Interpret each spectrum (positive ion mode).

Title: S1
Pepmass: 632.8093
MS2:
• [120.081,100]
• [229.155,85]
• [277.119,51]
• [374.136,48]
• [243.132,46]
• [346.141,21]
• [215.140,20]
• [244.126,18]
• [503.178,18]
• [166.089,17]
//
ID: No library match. No confident formula. Fragments with one fitting formula: 120.081 C8H10N+. Commonly read as 120.081 (phenylalanine immonium), though other structures fit. Elutes at 218 s.

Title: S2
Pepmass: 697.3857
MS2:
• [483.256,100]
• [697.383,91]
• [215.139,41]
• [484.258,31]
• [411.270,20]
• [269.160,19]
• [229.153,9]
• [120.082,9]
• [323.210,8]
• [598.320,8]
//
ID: Fragment formulas: 215.139 C10H19N2O3+, 120.082 C8H10N+. Ion formula probably C31H53N8O10+. (p = 0.56). Elutes at 221 s.

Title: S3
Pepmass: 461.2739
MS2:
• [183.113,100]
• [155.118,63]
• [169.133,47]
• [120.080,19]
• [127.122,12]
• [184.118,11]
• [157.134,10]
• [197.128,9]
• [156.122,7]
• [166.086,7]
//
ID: Likely formula C24H36N4O5 ([M+H]+, ion C24H37N4O5+). (p = 0.71). Elutes at 221 s.

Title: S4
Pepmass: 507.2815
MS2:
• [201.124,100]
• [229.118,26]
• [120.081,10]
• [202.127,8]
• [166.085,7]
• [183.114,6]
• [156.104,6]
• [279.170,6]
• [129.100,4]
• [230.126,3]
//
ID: [M+H]+ of C25H38N4O7; a weak lead is CC(C)CC(NC(=O)C(NC(=O)C(N)CCC(=O)O)C(C)C)C(=O)NC(Cc1ccccc1)C(=O)O or something close to it. Class: Polypeptides. (p = 0.52). Elutes at 223 s.

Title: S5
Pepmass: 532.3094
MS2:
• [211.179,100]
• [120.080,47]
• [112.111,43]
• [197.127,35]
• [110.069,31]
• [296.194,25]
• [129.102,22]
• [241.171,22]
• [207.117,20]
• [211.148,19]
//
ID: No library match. No confident formula. Fragments with one fitting formula: 112.111 C7H14N+. Elutes at 233 s.

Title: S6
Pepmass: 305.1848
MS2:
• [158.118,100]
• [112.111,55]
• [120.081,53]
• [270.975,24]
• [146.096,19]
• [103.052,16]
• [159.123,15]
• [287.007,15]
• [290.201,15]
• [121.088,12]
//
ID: Likely formula C17H24N2O3 ([M+H]+, ion C17H25N2O3+). (p = 0.80). Elutes at 238 s.
Candidates for C17H24N2O3 [M+H]+, with the chance of each: 34% Ethylaminobenzylmethylcarbonyl group, CCCCC(C(=O)O)N1CCNC(Cc2ccccc2)C1=O; 66% none of these

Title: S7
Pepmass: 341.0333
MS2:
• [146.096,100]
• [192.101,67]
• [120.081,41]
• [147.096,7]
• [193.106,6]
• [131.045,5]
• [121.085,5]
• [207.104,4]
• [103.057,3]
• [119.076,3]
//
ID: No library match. No confident formula. Fragments with one fitting formula: 120.081 C8H10N+. Commonly read as 120.081 (phenylalanine immonium), though other structures fit. Elutes at 238 s.

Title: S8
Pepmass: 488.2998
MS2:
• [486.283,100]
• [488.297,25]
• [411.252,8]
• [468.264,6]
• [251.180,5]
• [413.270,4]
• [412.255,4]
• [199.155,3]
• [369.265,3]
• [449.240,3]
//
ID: Main product ions: 413.270 C26H37O4+, 251.180 C19H23+. Ion formula C26H43NNaO6+; adduct and structure open. Elutes at 256 s.

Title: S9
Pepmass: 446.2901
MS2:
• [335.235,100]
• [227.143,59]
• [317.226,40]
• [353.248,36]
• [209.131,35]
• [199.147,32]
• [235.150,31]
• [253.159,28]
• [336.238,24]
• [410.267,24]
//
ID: [M+H-H2O]+ of C26H41NO6; best candidate, uncertain: 7-oxo-glycodeoxycholate, CC(CCC(=O)NCC(=O)O)C1CCC2C3C(=O)CC4CC(O)CCC4(C)C3CC(O)C12C. Class: Steroids and steroid derivatives. (p = 0.53). Elutes at 257 s.
Candidates for C26H41NO6 [M+H-H2O]+, with the chance of each: 53% 7-oxo-glycodeoxycholate, CC(CCC(=O)NCC(=O)O)C1CCC2C3C(=O)CC4CC(O)CCC4(C)C3CC(O)C12C; 47% none of these

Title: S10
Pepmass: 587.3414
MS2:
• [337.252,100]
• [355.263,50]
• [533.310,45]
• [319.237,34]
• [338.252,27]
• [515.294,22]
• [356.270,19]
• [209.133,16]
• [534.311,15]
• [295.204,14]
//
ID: Fragments: 533.310 C30H45O8+, 295.204 C21H27O+, 209.133 C16H17+. Ion formula probably C30H51O11+. Some main peaks are unassigned, so the spectrum may be mixed. Elutes at 271 s.

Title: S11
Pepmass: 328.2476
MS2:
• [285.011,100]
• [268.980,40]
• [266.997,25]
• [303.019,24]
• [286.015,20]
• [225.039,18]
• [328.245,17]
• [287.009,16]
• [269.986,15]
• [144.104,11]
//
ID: Ion formula probably C18H34NO4+. This scan alone may not settle the call. Some main peaks are unassigned, so the spectrum may be mixed. Elutes at 271 s.

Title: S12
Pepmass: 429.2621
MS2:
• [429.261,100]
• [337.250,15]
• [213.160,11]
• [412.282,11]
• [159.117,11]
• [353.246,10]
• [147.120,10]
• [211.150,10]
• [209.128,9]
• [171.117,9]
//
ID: Ion formula probably C24H38NaO5+. This scan alone may not settle the call. (p = 0.89). Elutes at 280 s.

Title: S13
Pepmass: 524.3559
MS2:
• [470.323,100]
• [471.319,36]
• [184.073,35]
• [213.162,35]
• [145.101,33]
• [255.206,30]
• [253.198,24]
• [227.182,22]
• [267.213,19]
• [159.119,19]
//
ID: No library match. No confident formula. Losses from the precursor: 3 H2O to 470.323. Fragments with one fitting formula: 145.101 C11H13+. Elutes at 295 s.

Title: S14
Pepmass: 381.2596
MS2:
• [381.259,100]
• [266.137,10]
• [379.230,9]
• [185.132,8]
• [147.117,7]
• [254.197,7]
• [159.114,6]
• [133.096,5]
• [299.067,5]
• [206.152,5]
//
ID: Ion formula probably C20H38NaO5+. This ion alone may not settle the call. Elutes at 313 s.

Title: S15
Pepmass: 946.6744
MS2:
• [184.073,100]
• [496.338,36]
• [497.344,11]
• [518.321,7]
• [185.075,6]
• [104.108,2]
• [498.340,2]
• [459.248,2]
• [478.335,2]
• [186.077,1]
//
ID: Ion formula probably C51H97NO12P+. (p = 0.63). Elutes at 349 s.

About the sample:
Source given for the study: animalia
Instrument: maXis
Preparation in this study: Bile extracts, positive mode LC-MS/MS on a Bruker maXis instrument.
Material: bile
Method: positive mode LC-MS/MS, maXis
Data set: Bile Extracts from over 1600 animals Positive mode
